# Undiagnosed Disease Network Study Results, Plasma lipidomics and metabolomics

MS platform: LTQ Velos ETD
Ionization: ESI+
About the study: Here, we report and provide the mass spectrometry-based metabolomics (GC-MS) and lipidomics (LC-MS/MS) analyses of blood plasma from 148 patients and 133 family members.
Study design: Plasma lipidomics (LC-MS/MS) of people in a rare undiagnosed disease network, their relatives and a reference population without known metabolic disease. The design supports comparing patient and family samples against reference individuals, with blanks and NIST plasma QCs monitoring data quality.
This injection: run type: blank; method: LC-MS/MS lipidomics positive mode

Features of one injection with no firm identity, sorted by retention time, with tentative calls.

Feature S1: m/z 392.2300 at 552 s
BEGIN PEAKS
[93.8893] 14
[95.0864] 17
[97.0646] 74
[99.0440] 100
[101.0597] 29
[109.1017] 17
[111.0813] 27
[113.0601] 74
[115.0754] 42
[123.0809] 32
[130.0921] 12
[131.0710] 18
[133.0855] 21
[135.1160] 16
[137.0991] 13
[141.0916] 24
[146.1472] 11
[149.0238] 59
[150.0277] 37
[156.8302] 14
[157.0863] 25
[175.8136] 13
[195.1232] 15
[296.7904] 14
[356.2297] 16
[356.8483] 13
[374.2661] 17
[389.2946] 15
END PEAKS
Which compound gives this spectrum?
Tentative composition C18H34NO8+. This scan alone may not settle the call.
Assigned peaks: 195.1232 = C8H19O5+; 157.0863 = C8H13O3+; 149.0238 = C8H5O3+; 141.0916 = C8H13O2+; 133.0855 = C6H13O3+; 131.0710 = C6H11O3+; 123.0809 = C8H11O+; 115.0754 = C6H11O2+; 113.0601 = C6H9O2+; 111.0813 = C7H11O+; 109.1017 = C8H13+; 101.0597 = C5H9O2+; 99.0440 = C5H7O2+; 97.0646 = C6H9O+; 95.0864 = C7H11+

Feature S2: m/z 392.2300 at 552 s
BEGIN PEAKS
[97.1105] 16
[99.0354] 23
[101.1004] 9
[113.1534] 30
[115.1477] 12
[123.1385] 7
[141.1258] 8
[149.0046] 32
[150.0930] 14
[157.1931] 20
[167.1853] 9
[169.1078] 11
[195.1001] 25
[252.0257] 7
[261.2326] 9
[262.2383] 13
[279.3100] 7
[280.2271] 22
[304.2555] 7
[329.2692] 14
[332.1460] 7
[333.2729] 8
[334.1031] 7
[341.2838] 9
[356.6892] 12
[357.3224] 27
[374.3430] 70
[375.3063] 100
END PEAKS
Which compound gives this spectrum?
Tentative composition C18H34NO8+. This scan alone may not settle the call. Much of the strong signal is not assigned to this ion.

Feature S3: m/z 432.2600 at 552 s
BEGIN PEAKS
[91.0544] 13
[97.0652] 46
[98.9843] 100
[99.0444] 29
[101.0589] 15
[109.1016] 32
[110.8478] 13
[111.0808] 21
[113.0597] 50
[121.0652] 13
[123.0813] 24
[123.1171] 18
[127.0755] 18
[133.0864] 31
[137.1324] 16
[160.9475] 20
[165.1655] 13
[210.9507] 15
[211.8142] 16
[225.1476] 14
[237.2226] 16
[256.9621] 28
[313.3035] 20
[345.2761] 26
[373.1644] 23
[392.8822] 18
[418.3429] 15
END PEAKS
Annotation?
Tentative composition C21H38NO8+.
Assigned peaks: 237.2226 = C16H29O+; 137.1324 = C10H17+; 133.0864 = C6H13O3+; 127.0755 = C7H11O2+; 123.1171 = C9H15+; 123.0813 = C8H11O+; 121.0652 = C8H9O+; 113.0597 = C6H9O2+; 111.0808 = C7H11O+; 109.1016 = C8H13+; 101.0589 = C5H9O2+; 99.0444 = C5H7O2+; 97.0652 = C6H9O+; 91.0544 = C7H7+

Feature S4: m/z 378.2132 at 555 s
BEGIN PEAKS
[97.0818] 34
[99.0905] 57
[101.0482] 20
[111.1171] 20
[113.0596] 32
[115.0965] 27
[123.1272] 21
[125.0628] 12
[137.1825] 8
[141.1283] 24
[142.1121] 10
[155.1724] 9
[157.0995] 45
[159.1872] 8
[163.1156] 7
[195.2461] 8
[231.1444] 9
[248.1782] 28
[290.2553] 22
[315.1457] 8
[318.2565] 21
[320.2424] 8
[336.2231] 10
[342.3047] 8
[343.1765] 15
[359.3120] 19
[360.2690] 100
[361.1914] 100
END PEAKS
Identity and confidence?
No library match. No formula scored well. Losses from the precursor: H2O + NH3 to 343.1765. Low-mass fragments fit 141.1283 C9H17O+, 111.1171 C8H15+.

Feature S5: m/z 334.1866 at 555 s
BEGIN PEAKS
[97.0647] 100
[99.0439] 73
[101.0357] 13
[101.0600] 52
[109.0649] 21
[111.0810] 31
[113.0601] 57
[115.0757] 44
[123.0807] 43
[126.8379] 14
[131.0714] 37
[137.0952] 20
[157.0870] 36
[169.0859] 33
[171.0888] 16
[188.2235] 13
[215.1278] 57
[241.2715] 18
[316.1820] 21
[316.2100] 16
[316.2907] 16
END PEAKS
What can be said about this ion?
Tentative composition C15H28NO7+. The call may need more than this one scan.
Assigned peaks: 215.1278 = C11H19O4+; 169.0859 = C9H13O3+; 157.0870 = C8H13O3+; 131.0714 = C6H11O3+; 123.0807 = C8H11O+; 115.0757 = C6H11O2+; 113.0601 = C6H9O2+; 111.0810 = C7H11O+; 109.0649 = C7H9O+; 101.0600 = C5H9O2+; 99.0439 = C5H7O2+; 97.0647 = C6H9O+

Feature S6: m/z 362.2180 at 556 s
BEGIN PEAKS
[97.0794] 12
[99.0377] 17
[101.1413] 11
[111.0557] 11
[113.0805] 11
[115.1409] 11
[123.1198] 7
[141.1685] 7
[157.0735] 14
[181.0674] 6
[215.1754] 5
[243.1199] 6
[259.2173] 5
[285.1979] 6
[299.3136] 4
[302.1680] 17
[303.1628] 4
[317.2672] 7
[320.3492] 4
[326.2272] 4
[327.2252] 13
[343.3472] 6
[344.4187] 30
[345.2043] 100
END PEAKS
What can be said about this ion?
Ion formula C17H32NO7+; adduct and structure open. This scan alone may not settle the call. Much of the strong signal is not assigned to this ion.

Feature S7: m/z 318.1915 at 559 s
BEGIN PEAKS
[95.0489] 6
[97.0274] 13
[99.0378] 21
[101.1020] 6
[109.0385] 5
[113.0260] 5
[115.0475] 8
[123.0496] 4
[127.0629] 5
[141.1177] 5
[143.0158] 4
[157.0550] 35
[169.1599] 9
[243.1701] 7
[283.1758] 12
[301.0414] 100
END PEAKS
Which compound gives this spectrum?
Ion formula C15H28NO6+; adduct and structure open. This scan alone may not settle the call. Much of the strong signal is not assigned to this ion.

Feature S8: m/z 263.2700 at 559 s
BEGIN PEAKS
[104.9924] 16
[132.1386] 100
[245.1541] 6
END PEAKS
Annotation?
Tentative composition C14H35N2O2+.
Assigned peaks: 132.1386 = C7H18NO+

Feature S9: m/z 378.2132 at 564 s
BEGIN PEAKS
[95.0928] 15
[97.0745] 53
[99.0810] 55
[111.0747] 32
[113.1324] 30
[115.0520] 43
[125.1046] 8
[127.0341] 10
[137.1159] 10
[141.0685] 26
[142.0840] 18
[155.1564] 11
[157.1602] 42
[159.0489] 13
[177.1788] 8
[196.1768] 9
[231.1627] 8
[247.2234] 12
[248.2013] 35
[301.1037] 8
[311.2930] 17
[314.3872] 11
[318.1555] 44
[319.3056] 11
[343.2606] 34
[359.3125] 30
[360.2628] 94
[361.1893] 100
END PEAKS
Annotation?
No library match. No formula scored well. Low-mass fragments fit 113.1324 C8H17+, 99.0810 C6H11O+.

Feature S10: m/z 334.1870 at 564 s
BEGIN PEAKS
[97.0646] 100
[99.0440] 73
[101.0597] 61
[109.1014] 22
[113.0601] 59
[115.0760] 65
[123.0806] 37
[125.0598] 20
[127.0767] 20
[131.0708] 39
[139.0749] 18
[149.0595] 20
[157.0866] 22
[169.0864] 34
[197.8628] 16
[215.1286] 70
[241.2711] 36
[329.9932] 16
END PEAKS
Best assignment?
Tentative composition C15H28NO7+. The call may need more than this one scan.
Assigned peaks: 215.1286 = C11H19O4+; 169.0864 = C9H13O3+; 157.0866 = C8H13O3+; 149.0595 = C9H9O2+; 139.0749 = C8H11O2+; 131.0708 = C6H11O3+; 125.0598 = C7H9O2+; 123.0806 = C8H11O+; 115.0760 = C6H11O2+; 113.0601 = C6H9O2+; 109.1014 = C8H13+; 101.0597 = C5H9O2+; 99.0440 = C5H7O2+; 97.0646 = C6H9O+

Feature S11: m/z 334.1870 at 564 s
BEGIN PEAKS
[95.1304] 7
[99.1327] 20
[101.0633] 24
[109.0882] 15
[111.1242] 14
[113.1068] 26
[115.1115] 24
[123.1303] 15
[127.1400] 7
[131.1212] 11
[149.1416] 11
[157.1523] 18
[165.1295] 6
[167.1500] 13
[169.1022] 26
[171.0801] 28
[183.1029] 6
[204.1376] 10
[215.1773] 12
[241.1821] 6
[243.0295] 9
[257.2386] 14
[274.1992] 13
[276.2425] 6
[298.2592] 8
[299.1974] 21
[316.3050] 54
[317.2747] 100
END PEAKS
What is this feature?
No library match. No formula scored well. Low-mass fragments fit 113.1068 C6H13N2+.

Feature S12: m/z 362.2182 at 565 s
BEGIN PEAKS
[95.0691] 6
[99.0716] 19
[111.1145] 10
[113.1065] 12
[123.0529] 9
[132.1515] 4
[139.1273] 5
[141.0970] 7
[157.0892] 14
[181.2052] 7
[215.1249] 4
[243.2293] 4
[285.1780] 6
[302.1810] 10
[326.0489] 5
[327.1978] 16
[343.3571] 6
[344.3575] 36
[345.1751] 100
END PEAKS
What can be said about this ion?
Ion formula C17H32NO7+; adduct and structure open. This scan alone may not settle the call.

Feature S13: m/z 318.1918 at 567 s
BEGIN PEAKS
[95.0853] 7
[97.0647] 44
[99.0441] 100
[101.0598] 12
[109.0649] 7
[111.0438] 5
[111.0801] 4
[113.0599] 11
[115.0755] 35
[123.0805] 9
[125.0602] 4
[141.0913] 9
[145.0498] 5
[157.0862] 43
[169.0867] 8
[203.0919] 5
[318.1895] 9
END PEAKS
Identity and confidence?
Likely formula C15H24O6 ([M+NH4]+, ion C15H28NO6+).
Assigned peaks: 318.1895 = C15H28NO6+ precursor; 203.0919 = C9H15O5+; 169.0867 = C9H13O3+; 157.0862 = C8H13O3+; 145.0498 = C6H9O4+; 141.0913 = C8H13O2+; 125.0602 = C7H9O2+; 123.0805 = C8H11O+; 115.0755 = C6H11O2+; 113.0599 = C6H9O2+; 111.0801 = C7H11O+; 111.0438 = C6H7O2+; 109.0649 = C7H9O+; 101.0598 = C5H9O2+; 99.0441 = C5H7O2+; 97.0647 = C6H9O+; 95.0853 = C7H11+
Candidates for C15H24O6 [M+NH4]+, with the chance of each: CC=COC1C(C2COC(C)(C)O2)OC2OC(C)(C)OC21 (11%); none of these (89%)

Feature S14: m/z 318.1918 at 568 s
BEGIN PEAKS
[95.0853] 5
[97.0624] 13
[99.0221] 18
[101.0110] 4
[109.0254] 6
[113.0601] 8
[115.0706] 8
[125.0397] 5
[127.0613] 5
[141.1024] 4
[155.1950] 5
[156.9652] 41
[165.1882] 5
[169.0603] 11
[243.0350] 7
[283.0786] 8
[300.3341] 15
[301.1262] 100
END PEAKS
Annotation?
Ion formula C15H28NO6+; adduct and structure open. This scan alone may not settle the call. Much of the strong signal is not assigned to this ion.

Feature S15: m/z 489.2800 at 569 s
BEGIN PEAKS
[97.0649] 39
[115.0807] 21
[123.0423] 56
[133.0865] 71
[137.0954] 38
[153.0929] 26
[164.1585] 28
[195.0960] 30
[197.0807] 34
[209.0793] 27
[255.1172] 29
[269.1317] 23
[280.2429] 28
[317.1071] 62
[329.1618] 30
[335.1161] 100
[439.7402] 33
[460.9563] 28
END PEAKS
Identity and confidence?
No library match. No formula scored well. Low-mass fragments fit 133.0865 C6H13O3+, 97.0649 C6H9O+.

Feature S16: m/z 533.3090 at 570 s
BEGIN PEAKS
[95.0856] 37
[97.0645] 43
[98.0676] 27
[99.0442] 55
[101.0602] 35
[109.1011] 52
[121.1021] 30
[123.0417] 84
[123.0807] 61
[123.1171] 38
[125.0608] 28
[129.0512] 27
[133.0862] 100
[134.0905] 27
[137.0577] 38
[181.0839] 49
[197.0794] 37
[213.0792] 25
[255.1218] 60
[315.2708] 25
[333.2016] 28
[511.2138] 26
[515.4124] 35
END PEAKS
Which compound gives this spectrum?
Tentative composition C28H46NaO8+.
Assigned peaks: 197.0794 = C8H14NaO4+; 181.0839 = C8H14NaO3+; 137.0577 = C6H10NaO2+; 125.0608 = C7H9O2+; 123.1171 = C9H15+; 123.0807 = C8H11O+; 123.0417 = C5H8NaO2+; 121.1021 = C9H13+; 109.1011 = C8H13+; 101.0602 = C5H9O2+; 99.0442 = C5H7O2+; 97.0645 = C6H9O+; 95.0856 = C7H11+

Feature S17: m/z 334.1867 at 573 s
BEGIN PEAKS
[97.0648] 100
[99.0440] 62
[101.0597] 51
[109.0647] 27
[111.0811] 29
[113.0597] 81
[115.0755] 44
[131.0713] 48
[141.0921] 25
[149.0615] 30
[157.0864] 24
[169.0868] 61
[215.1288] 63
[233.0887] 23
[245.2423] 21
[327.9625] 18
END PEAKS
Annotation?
Tentative composition C15H28NO7+. The call may need more than this one scan.
Assigned peaks: 215.1288 = C11H19O4+; 169.0868 = C9H13O3+; 157.0864 = C8H13O3+; 141.0921 = C8H13O2+; 131.0713 = C6H11O3+; 115.0755 = C6H11O2+; 113.0597 = C6H9O2+; 111.0811 = C7H11O+; 109.0647 = C7H9O+; 101.0597 = C5H9O2+; 99.0440 = C5H7O2+; 97.0648 = C6H9O+

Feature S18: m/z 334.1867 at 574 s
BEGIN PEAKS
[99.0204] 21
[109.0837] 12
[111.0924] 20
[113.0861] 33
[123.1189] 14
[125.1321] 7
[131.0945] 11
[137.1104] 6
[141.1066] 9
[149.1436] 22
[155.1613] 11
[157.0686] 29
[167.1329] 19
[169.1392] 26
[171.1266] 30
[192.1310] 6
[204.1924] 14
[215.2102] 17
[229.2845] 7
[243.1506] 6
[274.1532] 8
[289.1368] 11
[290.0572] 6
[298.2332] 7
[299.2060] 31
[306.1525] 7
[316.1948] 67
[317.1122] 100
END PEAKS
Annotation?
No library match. No formula scored well. Low-mass fragments fit 125.1321 C9H17+, 111.0924 C6H11N2+.

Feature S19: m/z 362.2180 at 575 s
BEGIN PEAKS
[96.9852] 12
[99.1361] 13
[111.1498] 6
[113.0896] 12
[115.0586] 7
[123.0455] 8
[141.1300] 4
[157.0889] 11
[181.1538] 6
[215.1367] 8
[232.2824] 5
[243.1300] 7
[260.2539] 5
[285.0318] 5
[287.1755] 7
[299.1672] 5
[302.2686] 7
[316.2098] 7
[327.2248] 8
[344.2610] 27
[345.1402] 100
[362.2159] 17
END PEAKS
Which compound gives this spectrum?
Ion formula C17H32NO7+; adduct and structure open. This scan alone may not settle the call. Much of the strong signal is not assigned to this ion.
